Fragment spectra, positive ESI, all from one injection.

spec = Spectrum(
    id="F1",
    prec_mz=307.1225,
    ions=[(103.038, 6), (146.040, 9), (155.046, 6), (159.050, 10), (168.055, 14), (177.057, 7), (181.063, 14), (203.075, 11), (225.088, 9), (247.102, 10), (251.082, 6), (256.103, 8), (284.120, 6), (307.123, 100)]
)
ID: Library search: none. No confident formula. Precursor loses C2H4O2 to 247.102. RT 183 s.

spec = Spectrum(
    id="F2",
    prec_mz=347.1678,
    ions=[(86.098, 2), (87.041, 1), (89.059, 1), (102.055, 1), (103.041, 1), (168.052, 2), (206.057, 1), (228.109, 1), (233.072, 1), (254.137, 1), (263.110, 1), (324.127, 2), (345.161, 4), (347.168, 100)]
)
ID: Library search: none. No confident formula. By mass alone: 102.055 C4H8NO2+, 89.059 C4H9O2+. Possible markers: 89.059 (polyethylene glycol unit). RT 190 s.

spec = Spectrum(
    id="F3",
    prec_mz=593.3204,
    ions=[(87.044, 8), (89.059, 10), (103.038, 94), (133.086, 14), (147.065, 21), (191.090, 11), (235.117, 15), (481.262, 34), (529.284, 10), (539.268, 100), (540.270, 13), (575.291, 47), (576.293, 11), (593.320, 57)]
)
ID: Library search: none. No confident formula. By mass alone: 147.065 C6H11O4+, 133.086 C6H13O3+, 103.038 C4H7O3+, 89.059 C4H9O2+, 87.044 C4H7O2+. RT 182 s.

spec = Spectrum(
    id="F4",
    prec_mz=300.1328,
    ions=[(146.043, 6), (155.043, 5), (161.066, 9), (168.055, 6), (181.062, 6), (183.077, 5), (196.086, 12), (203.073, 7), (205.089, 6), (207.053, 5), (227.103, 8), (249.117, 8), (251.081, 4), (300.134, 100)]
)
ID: Ion formula probably C11H19ClN7O+. This scan alone may not settle the call. RT 180 s.

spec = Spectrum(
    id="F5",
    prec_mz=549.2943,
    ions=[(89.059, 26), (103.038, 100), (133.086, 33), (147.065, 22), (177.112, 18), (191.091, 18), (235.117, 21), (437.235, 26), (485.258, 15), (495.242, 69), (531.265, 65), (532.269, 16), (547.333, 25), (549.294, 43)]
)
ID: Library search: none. No confident formula. By mass alone: 133.086 C6H13O3+, 103.038 C4H7O3+, 89.059 C4H9O2+. Possible markers: 133.086 (polyethylene glycol unit), 89.059 (polyethylene glycol unit). RT 179 s.

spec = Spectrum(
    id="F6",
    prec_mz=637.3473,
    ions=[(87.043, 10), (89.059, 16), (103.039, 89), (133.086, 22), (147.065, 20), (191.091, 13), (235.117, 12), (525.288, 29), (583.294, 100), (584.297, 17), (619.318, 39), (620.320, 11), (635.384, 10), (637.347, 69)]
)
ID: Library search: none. No confident formula. By mass alone: 133.086 C6H13O3+, 103.039 C4H7O3+, 89.059 C4H9O2+, 87.043 C4H7O2+. Possible markers: 133.086 (polyethylene glycol unit), 89.059 (polyethylene glycol unit). RT 187 s.

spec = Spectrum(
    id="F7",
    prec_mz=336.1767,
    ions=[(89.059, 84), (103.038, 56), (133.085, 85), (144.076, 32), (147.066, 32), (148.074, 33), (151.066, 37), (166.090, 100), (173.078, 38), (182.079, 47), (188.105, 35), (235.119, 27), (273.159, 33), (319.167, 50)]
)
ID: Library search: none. No confident formula. By mass alone: 144.076 C5H10N3O2+, 133.085 C6H13O3+, 103.038 C4H7O3+, 89.059 C4H9O2+. Possible markers: 133.085 (polyethylene glycol unit), 89.059 (polyethylene glycol unit). RT 190 s.

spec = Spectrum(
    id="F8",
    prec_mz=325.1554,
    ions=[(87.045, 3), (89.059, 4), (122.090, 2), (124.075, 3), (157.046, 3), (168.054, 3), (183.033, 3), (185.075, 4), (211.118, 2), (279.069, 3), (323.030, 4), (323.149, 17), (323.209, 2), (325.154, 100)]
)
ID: Ion formula probably C19H21N2O3+. This scan alone may not settle the call. RT 185 s.

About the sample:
Sample origin: Homo sapiens
MS platform: maXis impact HD
Preparation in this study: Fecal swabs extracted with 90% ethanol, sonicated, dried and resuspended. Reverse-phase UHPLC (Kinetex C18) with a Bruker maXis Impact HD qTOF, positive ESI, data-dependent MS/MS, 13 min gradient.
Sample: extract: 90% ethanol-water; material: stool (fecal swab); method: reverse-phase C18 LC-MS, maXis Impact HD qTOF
Title: American Gut Phase 1 - Metabolomics
